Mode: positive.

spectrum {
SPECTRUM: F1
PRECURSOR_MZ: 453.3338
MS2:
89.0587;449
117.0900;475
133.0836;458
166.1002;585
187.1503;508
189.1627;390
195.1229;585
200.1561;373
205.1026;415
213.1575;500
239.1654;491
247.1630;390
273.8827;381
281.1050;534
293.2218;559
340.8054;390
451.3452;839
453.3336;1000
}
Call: Best ion formula, uncertain: C28H46NaO3+. Another ion of the same compound would help confirm this. Retention time: 8.3 min.

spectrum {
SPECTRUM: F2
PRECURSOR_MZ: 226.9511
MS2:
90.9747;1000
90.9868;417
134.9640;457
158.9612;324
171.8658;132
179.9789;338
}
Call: Reads as inorganic or metal-containing ion. This scan alone may not settle the call. Retention time: 8.6 min.

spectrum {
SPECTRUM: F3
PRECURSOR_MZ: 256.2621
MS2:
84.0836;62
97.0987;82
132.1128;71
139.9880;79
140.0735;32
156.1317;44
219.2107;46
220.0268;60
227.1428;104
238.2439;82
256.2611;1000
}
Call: Best ion formula, uncertain: C16H34NO+. This scan alone may not settle the call. Retention time: 8.2 min.

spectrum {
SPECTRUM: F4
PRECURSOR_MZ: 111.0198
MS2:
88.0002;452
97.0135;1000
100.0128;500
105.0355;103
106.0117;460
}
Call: Best ion formula, uncertain: C2H8O3P+. This scan alone may not settle the call. Some main peaks are unassigned, so the spectrum may be mixed. Retention time: 8.4 min.

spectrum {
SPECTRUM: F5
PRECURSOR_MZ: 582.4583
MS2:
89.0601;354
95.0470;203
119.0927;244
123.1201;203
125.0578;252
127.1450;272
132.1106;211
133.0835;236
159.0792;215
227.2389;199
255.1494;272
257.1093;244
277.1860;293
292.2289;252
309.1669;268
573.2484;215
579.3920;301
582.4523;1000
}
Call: Best ion formula, uncertain: C30H64NO9+. The call may need more than this one scan. Retention time: 8.3 min.

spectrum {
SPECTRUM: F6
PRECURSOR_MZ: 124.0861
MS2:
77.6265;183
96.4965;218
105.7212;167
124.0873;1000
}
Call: The ion is C6H10N3+. This scan alone may not settle the call. Retention time: 8.6 min.

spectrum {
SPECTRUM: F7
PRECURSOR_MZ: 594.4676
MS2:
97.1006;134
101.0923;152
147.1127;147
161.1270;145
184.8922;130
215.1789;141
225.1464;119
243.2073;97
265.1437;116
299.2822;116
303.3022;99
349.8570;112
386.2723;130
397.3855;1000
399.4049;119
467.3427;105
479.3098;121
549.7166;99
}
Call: Tentatively Daucosterol, CCC(CCC(C)C1CCC2C3CC=C4CC(OC5OC(CO)C(O)C(O)C5O)CCC4(C)C3CCC12C)C(C)C or a related isomer (C35H60O6, [M+NH4]+). This scan alone may not settle the call. Retention time: 8.6 min.
Fragment ions: 397.3855 C29H49+ loss of C6H15NO6; 303.3022 C22H39+; 265.1437 C15H21O4+; 225.1464 C13H21O3+; 215.1789 C16H23+; 97.1006 C7H13+

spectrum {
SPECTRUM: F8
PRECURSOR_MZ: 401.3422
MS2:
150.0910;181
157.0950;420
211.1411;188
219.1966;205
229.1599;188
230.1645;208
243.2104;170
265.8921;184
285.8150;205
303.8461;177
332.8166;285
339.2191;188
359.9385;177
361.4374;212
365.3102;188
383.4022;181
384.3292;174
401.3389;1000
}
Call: Best ion formula, uncertain: C27H45O2+. Some main peaks are unassigned, so the spectrum may be mixed. Retention time: 8.4 min.

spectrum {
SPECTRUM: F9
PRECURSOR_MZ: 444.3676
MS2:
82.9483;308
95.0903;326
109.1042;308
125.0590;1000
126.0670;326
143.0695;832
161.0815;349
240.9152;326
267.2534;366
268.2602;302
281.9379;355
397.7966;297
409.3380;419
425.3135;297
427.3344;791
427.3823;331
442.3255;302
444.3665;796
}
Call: Best ion formula, uncertain: C25H50NO5+. This scan alone may not settle the call. Some main peaks are unassigned, so the spectrum may be mixed. Retention time: 8.5 min.

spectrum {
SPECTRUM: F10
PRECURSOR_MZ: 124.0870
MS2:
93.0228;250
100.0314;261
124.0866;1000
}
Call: Best ion formula, uncertain: C6H10N3+. This scan alone may not settle the call. Retention time: 8.5 min.

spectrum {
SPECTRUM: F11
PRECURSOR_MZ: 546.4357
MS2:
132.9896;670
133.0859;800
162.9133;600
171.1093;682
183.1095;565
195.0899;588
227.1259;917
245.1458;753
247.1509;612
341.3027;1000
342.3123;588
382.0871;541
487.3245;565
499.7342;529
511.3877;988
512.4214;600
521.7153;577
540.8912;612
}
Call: Best ion formula, uncertain: C30H60NO7+. Some main peaks are unassigned, so the spectrum may be mixed. Retention time: 8.6 min.

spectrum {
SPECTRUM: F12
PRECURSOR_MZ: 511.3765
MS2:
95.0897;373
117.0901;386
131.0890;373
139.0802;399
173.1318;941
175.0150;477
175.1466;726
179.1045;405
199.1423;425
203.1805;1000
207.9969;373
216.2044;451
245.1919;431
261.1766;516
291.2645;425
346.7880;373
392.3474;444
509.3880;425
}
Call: Best ion formula, uncertain: C33H51O4+. Some main peaks are unassigned, so the spectrum may be mixed. Retention time: 8.3 min.

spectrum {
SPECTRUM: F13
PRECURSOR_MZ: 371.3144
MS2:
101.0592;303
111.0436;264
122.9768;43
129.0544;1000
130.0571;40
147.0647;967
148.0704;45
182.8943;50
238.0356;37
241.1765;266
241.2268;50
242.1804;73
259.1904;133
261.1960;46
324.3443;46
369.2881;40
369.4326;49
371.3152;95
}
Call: [M+H]+ of C22H42O4; best candidate, uncertain: Di(2-ethylhexyl) adipate, CCCCC(CC)COC(=O)CCCCC(=O)OCC(CC)CCCC. Class: Fatty Acyls. Retention time: 8.7 min.
Chance of each structure for C22H42O4 [M+H]+: Di(2-ethylhexyl) adipate, CCCCC(CC)COC(=O)CCCCC(=O)OCC(CC)CCCC (69%); bis(2,2,4-trimethylpentyl) hexanedioate, CC(C)CC(C)(C)COC(=O)CCCCC(=O)OCC(C)(C)CC(C)C (5%); Dioctyl adipate, CCCCCCCCOC(=O)CCCCC(=O)OCCCCCCCC (4%); none of these (22%)
Fragment ions: 371.3152 precursor; 259.1904 C14H27O4+ loss of C8H16; 147.0647 C6H11O4+; 129.0544 C6H9O3+; 111.0436 C6H7O2+; 101.0592 C5H9O2+

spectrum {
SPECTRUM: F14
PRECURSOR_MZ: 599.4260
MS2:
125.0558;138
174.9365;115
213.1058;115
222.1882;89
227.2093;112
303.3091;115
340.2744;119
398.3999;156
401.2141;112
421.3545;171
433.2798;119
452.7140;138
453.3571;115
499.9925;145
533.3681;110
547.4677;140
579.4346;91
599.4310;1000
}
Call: Best ion formula, uncertain: C35H60NaO6+. Another ion of the same compound would help confirm this. Retention time: 8.6 min.

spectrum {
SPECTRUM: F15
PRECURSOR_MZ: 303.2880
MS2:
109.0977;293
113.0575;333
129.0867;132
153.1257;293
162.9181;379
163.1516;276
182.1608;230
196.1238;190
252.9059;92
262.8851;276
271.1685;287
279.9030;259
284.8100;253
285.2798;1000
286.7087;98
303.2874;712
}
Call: Best ion formula, uncertain: C18H39O3+. Another ion of the same compound would help confirm this. Some main peaks are unassigned, so the spectrum may be mixed. Retention time: 8.5 min.

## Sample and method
Organism: Homo sapiens
MS platform: maXis
Time: week 0.5
Method: C18 positive ESI, maXis Q-TOF
Material: skin swab, Foot
Treatment: personal products before study
Clinical group: healthy
Dataset: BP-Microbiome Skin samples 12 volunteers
